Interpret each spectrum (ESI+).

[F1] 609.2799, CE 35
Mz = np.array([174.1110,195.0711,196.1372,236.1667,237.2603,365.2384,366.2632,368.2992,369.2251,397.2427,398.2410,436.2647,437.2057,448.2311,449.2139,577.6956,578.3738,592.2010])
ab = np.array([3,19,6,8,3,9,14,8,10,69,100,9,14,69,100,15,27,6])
assignment = ["","","","C14H22NO2+","","","","","","","","C31H34NO+ loss of C2H7NO8","C25H29N2O5+ loss of C8H12O4","","","","",""]
Assignment: Tentatively Reserpine, COC(=O)C1C2CC3c4[nH]c5cc(OC)ccc5c4CCN3CC2CC(OC(=O)c2cc(OC)c(OC)c(OC)c2)C1OC (C33H40N2O9, [M+H]+). This scan alone may not settle the call. (p = 0.52). Observed at 28.0 min.
Structure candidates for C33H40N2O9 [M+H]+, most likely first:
- Reserpine, COC(=O)C1C2CC3c4[nH]c5cc(OC)ccc5c4CCN3CC2CC(OC(=O)c2cc(OC)c(OC)c(OC)c2)C1OC 0.52
- Methoserpidine, COC(=O)C1C2CC3c4[nH]c5ccc(OC)cc5c4CCN3CC2CC(OC(=O)c2cc(OC)c(OC)c(OC)c2)C1OC 0.06
- not listed 0.42

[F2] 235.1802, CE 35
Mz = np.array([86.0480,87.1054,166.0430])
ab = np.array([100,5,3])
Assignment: Ion formula probably C14H23N2O+. (p = 0.61). Observed at 28.2 min.

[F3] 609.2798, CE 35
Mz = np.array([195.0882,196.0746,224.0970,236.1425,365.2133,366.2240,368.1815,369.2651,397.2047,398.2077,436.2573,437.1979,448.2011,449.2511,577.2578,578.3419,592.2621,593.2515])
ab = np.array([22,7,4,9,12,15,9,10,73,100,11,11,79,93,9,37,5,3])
assignment = ["","C13H10NO+","","C17H18N+","C24H29O3+","","","","","","","C26H29O6+ loss of C7H12N2O3","","","C32H37N2O8+ loss of CH4O","","",""]
Assignment: Tentatively Reserpine, COC(=O)C1C2CC3c4[nH]c5cc(OC)ccc5c4CCN3CC2CC(OC(=O)c2cc(OC)c(OC)c(OC)c2)C1OC (C33H40N2O9, [M+H]+). (p = 0.57). Observed at 28.3 min.
Structure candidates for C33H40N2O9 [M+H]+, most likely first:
- Reserpine, COC(=O)C1C2CC3c4[nH]c5cc(OC)ccc5c4CCN3CC2CC(OC(=O)c2cc(OC)c(OC)c(OC)c2)C1OC 0.57
- not listed 0.43

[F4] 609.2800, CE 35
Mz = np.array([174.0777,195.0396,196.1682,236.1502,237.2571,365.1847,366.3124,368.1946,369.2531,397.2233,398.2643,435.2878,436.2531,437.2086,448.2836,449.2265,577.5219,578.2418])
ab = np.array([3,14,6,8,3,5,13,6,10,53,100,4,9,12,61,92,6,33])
assignment = ["","C8H7N2O4+","C12H22NO+","C10H22NO5+","","C22H25N2O3+","","","C23H33N2O2+","C21H33O7+","","","","","C29H38NO3+ loss of C4H3NO6","","","C32H36NO9+ loss of CH5N"]
Assignment: Ion formula probably C33H41N2O9+. This scan alone may not settle the call. (p = 0.75). Observed at 28.1 min.

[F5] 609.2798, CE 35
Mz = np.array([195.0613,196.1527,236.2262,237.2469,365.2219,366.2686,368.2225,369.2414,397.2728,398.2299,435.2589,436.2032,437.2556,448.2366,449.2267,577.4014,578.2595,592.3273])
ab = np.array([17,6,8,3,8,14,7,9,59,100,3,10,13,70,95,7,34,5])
assignment = ["C5H11N2O6+","","","","C23H29N2O2+","","C23H30NO3+","","","","","","","","","","",""]
Assignment: Tentatively Reserpine, COC(=O)C1C2CC3c4[nH]c5cc(OC)ccc5c4CCN3CC2CC(OC(=O)c2cc(OC)c(OC)c(OC)c2)C1OC (C33H40N2O9, [M+H]+). This scan alone may not settle the call. (p = 0.58). Observed at 28.2 min.
Structure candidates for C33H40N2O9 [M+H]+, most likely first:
- Reserpine, COC(=O)C1C2CC3c4[nH]c5cc(OC)ccc5c4CCN3CC2CC(OC(=O)c2cc(OC)c(OC)c(OC)c2)C1OC 0.58
- Methoserpidine, COC(=O)C1C2CC3c4[nH]c5ccc(OC)cc5c4CCN3CC2CC(OC(=O)c2cc(OC)c(OC)c(OC)c2)C1OC 0.04
- not listed 0.38

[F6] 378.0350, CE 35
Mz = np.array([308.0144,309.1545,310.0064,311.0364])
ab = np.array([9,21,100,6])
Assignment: Reads as inorganic or metal-containing ion. This scan alone may not settle the call. (p = 0.78). Observed at 28.1 min.

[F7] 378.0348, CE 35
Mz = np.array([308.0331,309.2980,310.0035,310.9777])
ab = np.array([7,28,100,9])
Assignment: Reads as inorganic or metal-containing ion. This scan alone may not settle the call. (p = 0.78). Observed at 27.9 min.

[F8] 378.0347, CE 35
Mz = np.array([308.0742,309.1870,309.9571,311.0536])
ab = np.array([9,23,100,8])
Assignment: Reads as inorganic or metal-containing ion. This scan alone may not settle the call. (p = 0.78). Observed at 28.4 min.

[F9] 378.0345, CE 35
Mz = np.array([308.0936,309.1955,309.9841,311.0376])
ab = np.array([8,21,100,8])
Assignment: Reads as inorganic or metal-containing ion. This scan alone may not settle the call. (p = 0.78). Observed at 28.3 min.

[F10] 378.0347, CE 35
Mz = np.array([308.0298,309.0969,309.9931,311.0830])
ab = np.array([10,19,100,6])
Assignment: Reads as inorganic or metal-containing ion. This scan alone may not settle the call. (p = 0.78). Observed at 28.2 min.

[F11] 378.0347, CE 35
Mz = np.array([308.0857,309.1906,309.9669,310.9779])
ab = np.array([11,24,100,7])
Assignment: Reads as inorganic or metal-containing ion. This scan alone may not settle the call. (p = 0.78). Observed at 28.0 min.

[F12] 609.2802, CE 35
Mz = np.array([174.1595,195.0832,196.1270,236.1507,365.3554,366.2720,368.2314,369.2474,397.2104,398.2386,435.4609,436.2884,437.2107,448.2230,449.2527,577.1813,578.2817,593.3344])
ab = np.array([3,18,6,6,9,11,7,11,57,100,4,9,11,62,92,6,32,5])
assignment = ["","","","C10H22NO5+","","","","","C23H29N2O4+","","","","","","","","",""]
Assignment: Ion formula probably C33H41N2O9+. This scan alone may not settle the call. (p = 0.76). Observed at 28.3 min.

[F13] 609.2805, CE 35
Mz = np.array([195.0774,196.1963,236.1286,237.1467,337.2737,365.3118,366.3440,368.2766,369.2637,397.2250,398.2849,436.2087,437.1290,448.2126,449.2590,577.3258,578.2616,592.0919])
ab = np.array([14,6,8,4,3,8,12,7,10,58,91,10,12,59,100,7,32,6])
assignment = ["C9H11N2O3+","","C13H18NO3+","","","","","","","","C29H36N+","","","C27H30NO5+ loss of C6H11NO4","C31H33N2O+ loss of C2H8O8","","",""]
Assignment: Tentatively Reserpine, COC(=O)C1C2CC3c4[nH]c5cc(OC)ccc5c4CCN3CC2CC(OC(=O)c2cc(OC)c(OC)c(OC)c2)C1OC (C33H40N2O9, [M+H]+). This scan alone may not settle the call. (p = 0.52). Observed at 28.2 min.
Structure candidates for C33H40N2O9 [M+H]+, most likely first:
- Reserpine, COC(=O)C1C2CC3c4[nH]c5cc(OC)ccc5c4CCN3CC2CC(OC(=O)c2cc(OC)c(OC)c(OC)c2)C1OC 0.52
- Methoserpidine, COC(=O)C1C2CC3c4[nH]c5ccc(OC)cc5c4CCN3CC2CC(OC(=O)c2cc(OC)c(OC)c(OC)c2)C1OC 0.04
- not listed 0.44

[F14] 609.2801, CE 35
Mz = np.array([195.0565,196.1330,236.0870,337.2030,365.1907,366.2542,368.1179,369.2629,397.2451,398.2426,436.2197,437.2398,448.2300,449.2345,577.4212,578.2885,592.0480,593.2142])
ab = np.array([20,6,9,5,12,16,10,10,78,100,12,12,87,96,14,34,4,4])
assignment = ["C12H7N2O+","C11H18NO2+","","C19H29O5+","","","","","","","","","","C28H33O5+ loss of C5H8N2O4","","","",""]
Assignment: Tentatively Reserpine, COC(=O)C1C2CC3c4[nH]c5cc(OC)ccc5c4CCN3CC2CC(OC(=O)c2cc(OC)c(OC)c(OC)c2)C1OC (C33H40N2O9, [M+H]+). This scan alone may not settle the call. (p = 0.52). Observed at 28.0 min.
Structure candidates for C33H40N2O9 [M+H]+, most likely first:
- Reserpine, COC(=O)C1C2CC3c4[nH]c5cc(OC)ccc5c4CCN3CC2CC(OC(=O)c2cc(OC)c(OC)c(OC)c2)C1OC 0.52
- Methoserpidine, COC(=O)C1C2CC3c4[nH]c5ccc(OC)cc5c4CCN3CC2CC(OC(=O)c2cc(OC)c(OC)c(OC)c2)C1OC 0.06
- not listed 0.42

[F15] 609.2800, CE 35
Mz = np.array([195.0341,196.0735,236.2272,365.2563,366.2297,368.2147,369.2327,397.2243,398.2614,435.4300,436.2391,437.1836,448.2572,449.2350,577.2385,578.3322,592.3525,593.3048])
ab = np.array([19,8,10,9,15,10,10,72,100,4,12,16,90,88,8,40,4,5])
assignment = ["","","","","C20H32NO5+","","C26H29N2+","","","","","","","","","","",""]
Assignment: Ion formula probably C33H41N2O9+. This scan alone may not settle the call. (p = 0.75). Observed at 28.1 min.

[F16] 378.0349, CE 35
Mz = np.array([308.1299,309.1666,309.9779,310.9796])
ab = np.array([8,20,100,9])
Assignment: Reads as inorganic or metal-containing ion. This scan alone may not settle the call. (p = 0.78). Observed at 28.1 min.

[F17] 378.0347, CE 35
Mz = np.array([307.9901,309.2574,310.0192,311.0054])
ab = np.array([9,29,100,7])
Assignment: Reads as inorganic or metal-containing ion. This scan alone may not settle the call. (p = 0.78). Observed at 28.1 min.

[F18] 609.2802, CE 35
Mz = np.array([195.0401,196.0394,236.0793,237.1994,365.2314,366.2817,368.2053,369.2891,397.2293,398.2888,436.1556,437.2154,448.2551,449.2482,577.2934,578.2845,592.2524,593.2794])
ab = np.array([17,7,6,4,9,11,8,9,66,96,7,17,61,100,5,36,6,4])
assignment = ["C8H7N2O4+","","","","","C25H36NO+","C19H30NO6+","","C27H29N2O+","","","","","","","","C33H38NO9+ loss of NH3",""]
Assignment: Tentatively Reserpine, COC(=O)C1C2CC3c4[nH]c5cc(OC)ccc5c4CCN3CC2CC(OC(=O)c2cc(OC)c(OC)c(OC)c2)C1OC (C33H40N2O9, [M+H]+). This scan alone may not settle the call. (p = 0.52). Observed at 27.9 min.
Structure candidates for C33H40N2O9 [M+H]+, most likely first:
- Reserpine, COC(=O)C1C2CC3c4[nH]c5cc(OC)ccc5c4CCN3CC2CC(OC(=O)c2cc(OC)c(OC)c(OC)c2)C1OC 0.52
- Methoserpidine, COC(=O)C1C2CC3c4[nH]c5ccc(OC)cc5c4CCN3CC2CC(OC(=O)c2cc(OC)c(OC)c(OC)c2)C1OC 0.06
- not listed 0.42

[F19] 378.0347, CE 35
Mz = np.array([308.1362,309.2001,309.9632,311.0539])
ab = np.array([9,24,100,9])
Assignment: Reads as inorganic or metal-containing ion. This scan alone may not settle the call. (p = 0.78). Observed at 28.0 min.

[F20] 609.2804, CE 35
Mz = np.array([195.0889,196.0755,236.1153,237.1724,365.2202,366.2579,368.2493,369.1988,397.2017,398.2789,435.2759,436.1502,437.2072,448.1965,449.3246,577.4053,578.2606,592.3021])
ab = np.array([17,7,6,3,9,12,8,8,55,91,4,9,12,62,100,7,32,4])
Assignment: Ion formula probably C33H41N2O9+. This scan alone may not settle the call. Observed at 28.1 min.

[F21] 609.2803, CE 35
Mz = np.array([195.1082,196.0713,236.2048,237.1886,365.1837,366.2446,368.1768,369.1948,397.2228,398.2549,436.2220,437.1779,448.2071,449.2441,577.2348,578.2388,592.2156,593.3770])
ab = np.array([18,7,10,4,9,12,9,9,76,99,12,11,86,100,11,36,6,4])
assignment = ["","","","","","C24H32NO2+","","C25H25N2O+","C21H33O7+","","","C22H29O9+ loss of C11H12N2","","","","C32H36NO9+ loss of CH5N","",""]
Assignment: Tentatively Reserpine, COC(=O)C1C2CC3c4[nH]c5cc(OC)ccc5c4CCN3CC2CC(OC(=O)c2cc(OC)c(OC)c(OC)c2)C1OC (C33H40N2O9, [M+H]+). This scan alone may not settle the call. (p = 0.58). Observed at 28.2 min.
Structure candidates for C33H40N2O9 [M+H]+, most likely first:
- Reserpine, COC(=O)C1C2CC3c4[nH]c5cc(OC)ccc5c4CCN3CC2CC(OC(=O)c2cc(OC)c(OC)c(OC)c2)C1OC 0.58
- Methoserpidine, COC(=O)C1C2CC3c4[nH]c5ccc(OC)cc5c4CCN3CC2CC(OC(=O)c2cc(OC)c(OC)c(OC)c2)C1OC 0.04
- not listed 0.38

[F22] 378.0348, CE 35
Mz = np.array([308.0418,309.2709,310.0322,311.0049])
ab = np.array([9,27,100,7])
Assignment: Reads as inorganic or metal-containing ion. This scan alone may not settle the call. (p = 0.78). Observed at 27.9 min.

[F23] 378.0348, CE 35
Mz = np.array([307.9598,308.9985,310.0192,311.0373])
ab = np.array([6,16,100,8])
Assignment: Reads as inorganic or metal-containing ion. This scan alone may not settle the call. (p = 0.78). Observed at 28.3 min.

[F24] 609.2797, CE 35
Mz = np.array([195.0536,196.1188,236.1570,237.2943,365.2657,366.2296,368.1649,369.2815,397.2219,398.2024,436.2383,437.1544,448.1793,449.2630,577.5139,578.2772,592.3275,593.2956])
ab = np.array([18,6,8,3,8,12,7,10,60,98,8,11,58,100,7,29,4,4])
assignment = ["C12H7N2O+","C7H18NO5+","","","","C20H32NO5+","C25H22NO2+","C25H37O2+","","","","C20H25N2O9+ loss of C13H16","C26H26NO6+ loss of C7H15NO3","","","","",""]
Assignment: Ion formula probably C33H41N2O9+. This scan alone may not settle the call. (p = 0.75). Observed at 28.0 min.

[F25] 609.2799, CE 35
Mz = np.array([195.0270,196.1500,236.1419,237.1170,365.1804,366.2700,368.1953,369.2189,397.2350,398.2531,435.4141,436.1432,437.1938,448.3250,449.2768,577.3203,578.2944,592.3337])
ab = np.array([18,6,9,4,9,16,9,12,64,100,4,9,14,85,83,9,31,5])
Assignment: Ion formula probably C33H41N2O9+. This scan alone may not settle the call. Observed at 28.2 min.

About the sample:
Listed for the study as a whole: Jatropha curcas, blank sample
MS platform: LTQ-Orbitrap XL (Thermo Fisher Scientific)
This injection: isolate: KDRI2022_SE15_JC0002; tissue: fruit; organism: Jatropha curcas; dev stage: stage 2
Title: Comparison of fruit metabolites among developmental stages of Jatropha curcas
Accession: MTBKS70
